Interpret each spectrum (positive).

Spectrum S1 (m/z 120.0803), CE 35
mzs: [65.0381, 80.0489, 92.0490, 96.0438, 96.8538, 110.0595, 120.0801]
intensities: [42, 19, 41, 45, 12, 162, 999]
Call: Precursor loses C2H4 to 92.0490. Fragment formulas: 92.0490 C6H6N+, 80.0489 C5H6N+, 65.0381 C5H5+. Ion formula C8H10N+; adduct and structure open. Observed at 242 s.

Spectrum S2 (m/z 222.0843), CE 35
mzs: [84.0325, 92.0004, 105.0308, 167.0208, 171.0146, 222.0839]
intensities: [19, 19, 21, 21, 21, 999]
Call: Ion formula C8H13N3NaO3+; adduct and structure open. Another ion of the same compound would help confirm this. Observed at 236 s.

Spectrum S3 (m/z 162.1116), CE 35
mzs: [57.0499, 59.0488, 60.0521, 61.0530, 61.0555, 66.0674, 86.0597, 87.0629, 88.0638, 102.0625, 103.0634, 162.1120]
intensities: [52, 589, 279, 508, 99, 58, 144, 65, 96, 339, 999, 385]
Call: Best ion formula, uncertain: C7H16NO3+. Possibly formed in the source. Observed at 244 s.

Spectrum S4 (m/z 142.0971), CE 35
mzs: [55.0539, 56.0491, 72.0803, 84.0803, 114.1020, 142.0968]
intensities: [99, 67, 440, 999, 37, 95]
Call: Assigned ions: 84.0803 C5H10N+, 72.0803 C4H10N+, 56.0491 C3H6N+, 55.0539 C4H7+. Ion C6H12N3O+, likely [M+H]+ of C6H11N3O; structure open. The spectrum may be mixed. Observed at 232 s.
Possible structures for C6H11N3O [M+H]+ (probability): 2-amino-4-propan-2-yl-1,4-dihydroimidazol-5-one, CC(C)C1N=C(N)NC1=O, p=0.04; 2-amino-4-propyl-1,4-dihydroimidazol-5-one, CCCC1N=C(N)NC1=O, p=0.03; 4-amino-5-ethyl-5-methyl-1H-imidazol-2-one, CCC1(C)NC(=O)N=C1N, p=0.03; 2-amino-4-ethyl-4-methyl-1H-imidazol-5-one, CCC1(C)N=C(N)NC1=O, p=0.03; not listed, p=0.87

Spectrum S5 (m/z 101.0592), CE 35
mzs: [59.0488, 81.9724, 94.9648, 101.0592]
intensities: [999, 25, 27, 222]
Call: Precursor loses C2H2O to 59.0488. Ion C5H9O2+, likely [M+H]+ of C5H8O2; structure open. Observed at 242 s.
Possible structures for C5H8O2 [M+H]+ (probability): CCC(=O)C(C)=O, p=0.18; Allyl acetate, C=CCOC(C)=O, p=0.06; 2,2-dimethyl-4-methylidene-1,3-dioxetane, C=C1OC(C)(C)O1, p=0.04; not listed, p=0.72

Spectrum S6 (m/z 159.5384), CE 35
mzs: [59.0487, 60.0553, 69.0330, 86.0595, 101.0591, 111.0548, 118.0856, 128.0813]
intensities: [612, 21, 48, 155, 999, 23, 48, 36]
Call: No formula scored well. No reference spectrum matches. The spectrum may be mixed. Observed at 245 s.

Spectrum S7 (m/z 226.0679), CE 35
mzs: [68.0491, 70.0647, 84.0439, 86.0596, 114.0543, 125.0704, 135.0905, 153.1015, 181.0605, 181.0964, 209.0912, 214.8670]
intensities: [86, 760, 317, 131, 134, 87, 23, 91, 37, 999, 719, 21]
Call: No formula scored well. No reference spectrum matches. The spectrum may be mixed. Observed at 234 s.

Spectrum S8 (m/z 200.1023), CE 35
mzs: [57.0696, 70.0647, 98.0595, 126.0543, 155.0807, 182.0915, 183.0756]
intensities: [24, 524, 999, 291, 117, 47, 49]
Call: Precursor loses CH3NO to 155.0807. Fragments: 126.0543 C6H8NO2+, 98.0595 C5H8NO+, 70.0647 C4H8N+. Tentatively N-(2-amino-2-oxoethyl)-1-formylpyrrolidine-2-carboxamide, NC(=O)CNC(=O)C1CCCN1C=O or a related isomer (C8H13N3O3, [M+H]+). Class: Carboxylic acids and derivatives. Observed at 234 s.
Possible structures for C8H13N3O3 [M+H]+ (probability): N-(2-amino-2-oxoethyl)-1-formylpyrrolidine-2-carboxamide, NC(=O)CNC(=O)C1CCCN1C=O, p=0.59; 2-(3-formyl-2,2-dimethyl-5-oxoimidazolidin-1-yl)acetamide, CC1(C)N(C=O)CC(=O)N1CC(N)=O, p=0.07; 2-[[2-(2-oxopyrrolidin-1-yl)acetyl]amino]acetamide, NC(=O)CNC(=O)CN1CCCC1=O, p=0.06; not listed, p=0.28

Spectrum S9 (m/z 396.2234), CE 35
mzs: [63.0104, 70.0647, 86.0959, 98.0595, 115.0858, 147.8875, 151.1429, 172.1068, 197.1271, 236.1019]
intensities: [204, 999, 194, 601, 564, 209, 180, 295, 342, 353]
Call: Main product ions: 98.0595 C5H8NO+, 70.0647 C4H8N+. Ion C18H30N5O5+, likely [M+H]+ of C18H29N5O5; structure open. Class: Polypeptides. Observed at 240 s.

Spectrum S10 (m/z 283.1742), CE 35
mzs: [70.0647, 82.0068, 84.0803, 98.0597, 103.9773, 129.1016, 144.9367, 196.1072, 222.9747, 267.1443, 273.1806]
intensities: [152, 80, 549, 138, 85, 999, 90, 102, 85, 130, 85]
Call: No formula scored well. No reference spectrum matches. Observed at 230 s.

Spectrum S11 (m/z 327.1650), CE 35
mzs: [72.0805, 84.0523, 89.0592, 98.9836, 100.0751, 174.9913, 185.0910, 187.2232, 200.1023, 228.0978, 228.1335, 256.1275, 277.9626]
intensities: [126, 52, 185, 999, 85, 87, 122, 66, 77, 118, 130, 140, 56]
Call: No formula scored well. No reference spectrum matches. Observed at 235 s.

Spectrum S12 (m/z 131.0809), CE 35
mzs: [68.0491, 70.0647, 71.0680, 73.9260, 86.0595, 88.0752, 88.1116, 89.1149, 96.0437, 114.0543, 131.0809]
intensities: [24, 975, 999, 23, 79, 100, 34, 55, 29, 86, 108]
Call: Assigned ions: 114.0543 C5H8NO2+, 88.0752 C4H10NO+, 70.0647 C4H8N+. Ion C5H11N2O2+, likely [M+H]+ of C5H10N2O2; structure open. The spectrum may be mixed. Observed at 241 s.

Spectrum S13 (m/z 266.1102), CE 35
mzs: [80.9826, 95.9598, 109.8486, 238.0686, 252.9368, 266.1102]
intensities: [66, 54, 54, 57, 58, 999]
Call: Ion formula C10H17N3NaO4+; adduct and structure open. Another ion of the same compound would help confirm this. Observed at 233 s.

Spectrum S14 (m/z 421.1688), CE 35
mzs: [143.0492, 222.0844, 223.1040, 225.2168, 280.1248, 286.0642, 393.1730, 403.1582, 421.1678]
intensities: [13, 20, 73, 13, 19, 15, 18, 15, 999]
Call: Precursor loses H2O to 403.1582, CO to 393.1730. No formula scored well. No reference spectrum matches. Observed at 234 s.

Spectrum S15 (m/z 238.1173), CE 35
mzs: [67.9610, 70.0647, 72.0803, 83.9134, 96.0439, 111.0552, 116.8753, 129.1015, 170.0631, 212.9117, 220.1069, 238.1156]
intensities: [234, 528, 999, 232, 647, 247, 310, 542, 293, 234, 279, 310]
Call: Precursor loses H2O to 220.1069. Best ion formula, uncertain: C11H16N3O3+. Another ion of the same compound would help confirm this. Observed at 229 s.

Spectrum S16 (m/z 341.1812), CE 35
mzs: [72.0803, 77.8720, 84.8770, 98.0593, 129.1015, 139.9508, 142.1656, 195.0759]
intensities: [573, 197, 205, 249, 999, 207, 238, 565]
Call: Tentative formulas, best first: C15H25N4O5+ 0.19. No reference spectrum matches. Observed at 238 s.

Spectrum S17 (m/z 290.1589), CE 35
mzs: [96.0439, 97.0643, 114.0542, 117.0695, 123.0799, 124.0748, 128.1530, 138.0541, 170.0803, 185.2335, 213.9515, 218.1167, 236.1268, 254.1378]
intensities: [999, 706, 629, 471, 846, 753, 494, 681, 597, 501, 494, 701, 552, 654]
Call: Precursor loses 2 H2O to 254.1378, 3 H2O to 236.1268. Peaks explained: 124.0748 C7H10NO+, 123.0799 C8H11O+, 97.0643 C6H9O+, 96.0439 C5H6NO+. Best ion formula, uncertain: C13H24NO6+. Observed at 234 s.

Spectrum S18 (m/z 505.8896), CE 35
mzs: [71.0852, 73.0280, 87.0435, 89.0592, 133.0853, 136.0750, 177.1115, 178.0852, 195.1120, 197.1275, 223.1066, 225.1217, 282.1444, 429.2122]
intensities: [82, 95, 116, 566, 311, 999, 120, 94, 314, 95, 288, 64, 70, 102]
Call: No formula scored well. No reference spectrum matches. The spectrum may be mixed. Observed at 232 s.

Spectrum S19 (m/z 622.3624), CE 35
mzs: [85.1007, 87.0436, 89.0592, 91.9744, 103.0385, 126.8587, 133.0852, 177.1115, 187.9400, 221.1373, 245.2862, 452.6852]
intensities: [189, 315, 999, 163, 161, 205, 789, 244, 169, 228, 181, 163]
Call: Main product ions: 133.0852 C6H13O3+, 89.0592 C4H9O2+, 87.0436 C4H7O2+. Best ion formula, uncertain: C26H56NO15+. Observed at 238 s.
Possible structures for C26H52O15 [M+NH4]+ (probability): CC1OC(OCCOCCOCCOCCOCCOCCOCCOCCOCCOCCO)C(O)C(O)C1O (in silico), p=0.10; OCCOCCOCCOCCOCCOCCOCCOCCOCCOCCOC1CC(O)C(O)C(CO)O1 (in silico), p=0.03; not listed, p=0.87

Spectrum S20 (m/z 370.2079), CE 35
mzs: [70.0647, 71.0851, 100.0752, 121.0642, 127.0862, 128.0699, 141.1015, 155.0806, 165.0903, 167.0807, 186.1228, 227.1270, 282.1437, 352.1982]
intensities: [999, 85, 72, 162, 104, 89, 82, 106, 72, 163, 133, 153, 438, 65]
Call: No formula scored well. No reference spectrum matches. Observed at 231 s.

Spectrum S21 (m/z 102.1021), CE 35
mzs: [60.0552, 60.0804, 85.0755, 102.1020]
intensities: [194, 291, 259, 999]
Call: Precursor loses NH3 to 85.0755, C3H6 to 60.0552. Peaks explained: 85.0755 C4H9N2+, 60.0804 C3H10N+. [M+H]+ of C4H11N3; best candidate, uncertain: 2-propylguanidine, CCCN=C(N)N. Class: Organonitrogen compounds. Observed at 241 s.
Possible structures for C4H11N3 [M+H]+ (probability): 2-propylguanidine, CCCN=C(N)N, p=0.53; not listed, p=0.47

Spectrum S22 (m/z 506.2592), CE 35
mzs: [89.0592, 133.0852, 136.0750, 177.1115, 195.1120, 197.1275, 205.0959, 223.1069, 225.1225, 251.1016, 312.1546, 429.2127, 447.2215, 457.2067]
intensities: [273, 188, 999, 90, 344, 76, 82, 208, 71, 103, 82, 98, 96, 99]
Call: Peaks explained: 223.1069 C11H15N2O3+, 195.1120 C10H15N2O2+, 136.0750 C8H10NO+. Best ion formula, uncertain: C24H36N5O7+. The spectrum may be mixed. Observed at 231 s.

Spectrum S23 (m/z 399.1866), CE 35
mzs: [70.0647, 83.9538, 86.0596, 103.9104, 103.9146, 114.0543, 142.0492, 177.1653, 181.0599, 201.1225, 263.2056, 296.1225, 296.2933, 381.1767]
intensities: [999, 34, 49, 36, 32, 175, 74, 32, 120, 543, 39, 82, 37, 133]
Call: Ion C17H27N4O7+, likely [M+H]+ of C17H26N4O7; structure open. Class: Polypeptides. This scan alone may not settle the call. Observed at 235 s.

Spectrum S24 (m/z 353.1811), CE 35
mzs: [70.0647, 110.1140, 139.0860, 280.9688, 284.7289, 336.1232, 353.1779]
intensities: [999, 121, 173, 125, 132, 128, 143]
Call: Tentative formulas, best first: C16H25N4O5+ 0.10. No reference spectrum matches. Observed at 232 s.

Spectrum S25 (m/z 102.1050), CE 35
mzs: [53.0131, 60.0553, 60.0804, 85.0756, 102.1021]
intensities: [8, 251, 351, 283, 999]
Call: No formula scored well. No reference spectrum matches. Observed at 243 s.

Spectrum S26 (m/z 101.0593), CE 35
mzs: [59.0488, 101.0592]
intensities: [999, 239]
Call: Precursor loses C2H2O to 59.0488. Ion formula C5H9O2+; adduct and structure open. Possibly formed in the source. Observed at 246 s.

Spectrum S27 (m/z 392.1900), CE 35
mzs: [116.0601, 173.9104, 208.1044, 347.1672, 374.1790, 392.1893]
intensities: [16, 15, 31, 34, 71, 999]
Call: Precursor loses H2O to 374.1790, CH3NO to 347.1672. No formula scored well. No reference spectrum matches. Observed at 234 s.

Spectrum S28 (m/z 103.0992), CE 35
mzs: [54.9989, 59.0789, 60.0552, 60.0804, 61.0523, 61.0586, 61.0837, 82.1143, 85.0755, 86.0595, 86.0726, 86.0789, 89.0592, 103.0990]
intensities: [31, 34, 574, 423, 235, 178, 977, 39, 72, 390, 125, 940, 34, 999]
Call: No formula scored well. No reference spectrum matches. The spectrum may be mixed. Observed at 242 s.

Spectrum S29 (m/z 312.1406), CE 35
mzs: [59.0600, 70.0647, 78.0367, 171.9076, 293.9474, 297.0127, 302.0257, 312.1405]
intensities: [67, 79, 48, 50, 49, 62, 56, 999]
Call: Best ion formula, uncertain: C13H23NNaO6+. Another ion of the same compound would help confirm this. Observed at 236 s.

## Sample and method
Species: Homo sapiens
MS platform: Obitrap ID-X Tribrid
Sample: decomposition stage: Skeletonised; clinical group: deceased body donor; material: tibial bone; method: HILIC, positive ESI, metabolomics; time: 834 days post-mortem
Data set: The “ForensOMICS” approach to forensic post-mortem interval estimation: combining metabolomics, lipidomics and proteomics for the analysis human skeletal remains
